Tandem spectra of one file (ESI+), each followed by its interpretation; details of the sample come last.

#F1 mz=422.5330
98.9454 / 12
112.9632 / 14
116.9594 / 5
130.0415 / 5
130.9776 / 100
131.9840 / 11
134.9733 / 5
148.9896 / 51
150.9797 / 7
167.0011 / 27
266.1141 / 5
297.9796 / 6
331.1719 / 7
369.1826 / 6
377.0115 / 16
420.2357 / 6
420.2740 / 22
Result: Reads as inorganic or metal-containing ion. Confidence 0.80. Retention 292 s.

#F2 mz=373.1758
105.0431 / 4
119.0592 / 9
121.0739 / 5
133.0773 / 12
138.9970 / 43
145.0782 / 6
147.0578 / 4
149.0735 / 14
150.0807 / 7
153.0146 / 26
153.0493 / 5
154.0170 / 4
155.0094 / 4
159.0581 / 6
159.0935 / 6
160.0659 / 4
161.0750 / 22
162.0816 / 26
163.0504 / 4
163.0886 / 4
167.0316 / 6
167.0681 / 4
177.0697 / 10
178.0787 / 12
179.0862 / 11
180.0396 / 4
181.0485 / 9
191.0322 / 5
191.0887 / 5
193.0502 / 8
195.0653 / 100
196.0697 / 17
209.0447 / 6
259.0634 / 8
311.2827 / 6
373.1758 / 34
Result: Best ion formula, uncertain: C20H25N2O5+. Another ion of the same compound would help confirm this. Retention 338 s.

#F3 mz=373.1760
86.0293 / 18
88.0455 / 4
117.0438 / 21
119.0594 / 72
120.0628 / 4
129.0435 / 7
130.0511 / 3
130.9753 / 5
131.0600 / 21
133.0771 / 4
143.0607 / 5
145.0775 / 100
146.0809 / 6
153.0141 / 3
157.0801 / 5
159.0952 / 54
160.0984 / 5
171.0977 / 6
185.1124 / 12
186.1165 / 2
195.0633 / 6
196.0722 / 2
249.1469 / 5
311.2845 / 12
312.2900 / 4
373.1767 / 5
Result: Best ion formula, uncertain: C20H25N2O5+. Another ion of the same compound would help confirm this. Retention 341 s.

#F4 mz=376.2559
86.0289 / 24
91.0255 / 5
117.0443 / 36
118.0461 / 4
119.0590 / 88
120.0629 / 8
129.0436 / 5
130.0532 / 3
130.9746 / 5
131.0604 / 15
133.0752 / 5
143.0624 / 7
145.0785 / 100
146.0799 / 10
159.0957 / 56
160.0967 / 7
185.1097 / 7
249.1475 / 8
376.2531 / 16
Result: Low-mass fragments fit 131.0604 C8H7N2+, 117.0443 C7H5N2+. Retention 344 s.

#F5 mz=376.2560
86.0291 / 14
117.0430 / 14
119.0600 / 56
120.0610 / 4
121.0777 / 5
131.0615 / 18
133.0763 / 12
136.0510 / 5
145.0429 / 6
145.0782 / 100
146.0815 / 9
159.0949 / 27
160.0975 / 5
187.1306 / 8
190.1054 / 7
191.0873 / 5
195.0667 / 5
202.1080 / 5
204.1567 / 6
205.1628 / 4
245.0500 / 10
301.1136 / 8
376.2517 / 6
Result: Low-mass fragments fit 133.0763 C8H9N2+, 119.0600 C7H7N2+. Retention 346 s.

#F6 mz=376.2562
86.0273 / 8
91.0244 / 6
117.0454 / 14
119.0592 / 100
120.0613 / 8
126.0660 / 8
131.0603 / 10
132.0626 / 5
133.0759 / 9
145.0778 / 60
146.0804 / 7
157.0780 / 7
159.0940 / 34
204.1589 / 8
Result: Low-mass fragments fit 133.0759 C8H9N2+, 131.0603 C8H7N2+, 126.0660 C5H8N3O+. Retention 351 s.

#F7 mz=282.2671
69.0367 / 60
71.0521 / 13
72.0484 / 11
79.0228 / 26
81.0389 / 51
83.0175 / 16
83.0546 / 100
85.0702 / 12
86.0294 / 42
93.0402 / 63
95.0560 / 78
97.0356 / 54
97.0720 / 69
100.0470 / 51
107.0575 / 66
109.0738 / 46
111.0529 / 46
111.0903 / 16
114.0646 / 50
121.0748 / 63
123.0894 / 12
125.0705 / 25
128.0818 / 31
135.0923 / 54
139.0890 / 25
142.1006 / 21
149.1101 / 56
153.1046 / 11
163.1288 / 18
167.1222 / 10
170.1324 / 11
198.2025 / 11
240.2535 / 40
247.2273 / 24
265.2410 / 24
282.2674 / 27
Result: Neutral losses: NH3 to 265.2410. Retention 358 s.

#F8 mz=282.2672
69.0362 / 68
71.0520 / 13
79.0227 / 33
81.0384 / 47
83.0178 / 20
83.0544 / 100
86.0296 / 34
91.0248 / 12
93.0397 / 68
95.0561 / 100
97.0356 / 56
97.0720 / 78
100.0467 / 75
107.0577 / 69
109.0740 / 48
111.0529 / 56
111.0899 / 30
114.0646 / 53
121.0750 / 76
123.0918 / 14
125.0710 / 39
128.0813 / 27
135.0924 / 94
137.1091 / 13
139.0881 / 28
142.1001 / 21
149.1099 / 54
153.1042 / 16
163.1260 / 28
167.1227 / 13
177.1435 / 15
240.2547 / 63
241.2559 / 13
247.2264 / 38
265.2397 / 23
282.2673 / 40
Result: Neutral losses: NH3 to 265.2397. Low-mass fragments fit 123.0918 C7H11N2+. Retention 360 s.

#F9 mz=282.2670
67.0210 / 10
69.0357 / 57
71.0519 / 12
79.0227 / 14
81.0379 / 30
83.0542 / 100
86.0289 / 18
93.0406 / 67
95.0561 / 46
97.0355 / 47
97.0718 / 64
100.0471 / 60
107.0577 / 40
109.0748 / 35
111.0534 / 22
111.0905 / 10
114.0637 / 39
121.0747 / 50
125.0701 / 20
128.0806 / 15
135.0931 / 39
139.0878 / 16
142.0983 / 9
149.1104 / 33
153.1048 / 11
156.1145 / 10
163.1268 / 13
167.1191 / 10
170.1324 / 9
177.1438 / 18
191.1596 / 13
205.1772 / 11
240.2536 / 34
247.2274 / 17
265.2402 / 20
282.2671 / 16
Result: Neutral losses: NH3 to 265.2402. Retention 361 s.

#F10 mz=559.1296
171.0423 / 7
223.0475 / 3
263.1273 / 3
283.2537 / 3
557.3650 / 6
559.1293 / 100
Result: Best ion formula, uncertain: C26H25ClN6NaO3S+. A better scan would help confirm this. Retention 370 s.

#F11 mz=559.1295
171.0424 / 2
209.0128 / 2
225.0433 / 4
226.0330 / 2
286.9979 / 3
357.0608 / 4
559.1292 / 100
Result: Best ion formula, uncertain: C26H25ClN6NaO3S+. A better scan would help confirm this. Confidence 0.69. Retention 371 s.
Structure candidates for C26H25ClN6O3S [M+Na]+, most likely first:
N#CCCN(C1CCCC1)S(=O)(=O)c1ccc(Nc2ncc3c(n2)-c2ccc(Cl)cc2NC(=O)C3)cc1 (8%)
[C-]#[N+]CCN(C1CCCC1)S(=O)(=O)c1ccc(Nc2ncc3c(n2)-c2ccc(Cl)cc2NC(=O)C3)cc1 (3%)
not listed (89%)

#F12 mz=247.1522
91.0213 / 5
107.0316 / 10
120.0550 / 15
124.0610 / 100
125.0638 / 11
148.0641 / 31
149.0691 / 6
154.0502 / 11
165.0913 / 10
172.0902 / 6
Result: Unassigned. Retention 378 s.

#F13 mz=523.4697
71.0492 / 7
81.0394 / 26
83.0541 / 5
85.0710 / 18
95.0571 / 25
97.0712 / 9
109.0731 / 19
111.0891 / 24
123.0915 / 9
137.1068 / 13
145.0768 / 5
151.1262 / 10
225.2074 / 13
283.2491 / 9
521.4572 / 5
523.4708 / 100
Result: Low-mass fragments fit 137.1068 C8H13N2+, 123.0915 C7H11N2+, 71.0492 C4H7O+. Retention 388 s.

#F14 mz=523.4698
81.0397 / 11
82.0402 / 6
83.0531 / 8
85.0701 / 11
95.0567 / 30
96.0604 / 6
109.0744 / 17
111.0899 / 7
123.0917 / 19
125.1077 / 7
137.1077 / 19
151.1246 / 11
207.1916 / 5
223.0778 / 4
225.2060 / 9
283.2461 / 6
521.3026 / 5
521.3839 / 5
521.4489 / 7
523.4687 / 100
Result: Low-mass fragments fit 137.1077 C8H13N2+, 125.1077 C7H13N2+, 123.0917 C7H11N2+, 82.0402 C3H4N3+. Retention 389 s.

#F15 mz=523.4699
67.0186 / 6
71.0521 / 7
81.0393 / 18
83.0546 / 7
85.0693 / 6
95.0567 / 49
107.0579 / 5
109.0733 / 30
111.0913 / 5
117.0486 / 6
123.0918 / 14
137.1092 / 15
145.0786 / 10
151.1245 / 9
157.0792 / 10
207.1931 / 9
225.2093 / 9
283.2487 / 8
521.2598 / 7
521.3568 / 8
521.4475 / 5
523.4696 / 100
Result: Low-mass fragments fit 123.0918 C7H11N2+, 111.0913 C6H11N2+. Retention 395 s.

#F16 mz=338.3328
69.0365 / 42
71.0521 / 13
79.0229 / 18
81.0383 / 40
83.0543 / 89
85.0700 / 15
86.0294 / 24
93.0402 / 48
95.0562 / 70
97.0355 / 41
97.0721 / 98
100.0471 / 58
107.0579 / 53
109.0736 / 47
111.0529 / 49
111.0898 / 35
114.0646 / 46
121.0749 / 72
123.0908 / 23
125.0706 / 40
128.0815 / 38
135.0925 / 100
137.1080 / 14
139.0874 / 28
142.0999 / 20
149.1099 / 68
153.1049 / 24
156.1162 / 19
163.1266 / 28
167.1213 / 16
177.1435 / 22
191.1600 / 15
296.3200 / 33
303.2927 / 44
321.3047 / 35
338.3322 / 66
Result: Neutral losses: NH3 to 321.3047. Low-mass fragments fit 128.0815 C5H10N3O+, 125.0706 C6H9N2O+. Retention 409 s.

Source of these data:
Organism listed for the study: Skin microbe isolates
Instrument: impact HD
Preparation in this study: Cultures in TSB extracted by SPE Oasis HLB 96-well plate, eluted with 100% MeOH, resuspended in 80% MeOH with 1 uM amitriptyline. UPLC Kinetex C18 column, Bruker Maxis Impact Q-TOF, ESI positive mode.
Extract: SPE HLB, 100% MeOH elution
Setting: human skin isolate
Medium: TSB
Material: culture extract of skin isolate
Study: Human Skin Microbiome Isolates
Repository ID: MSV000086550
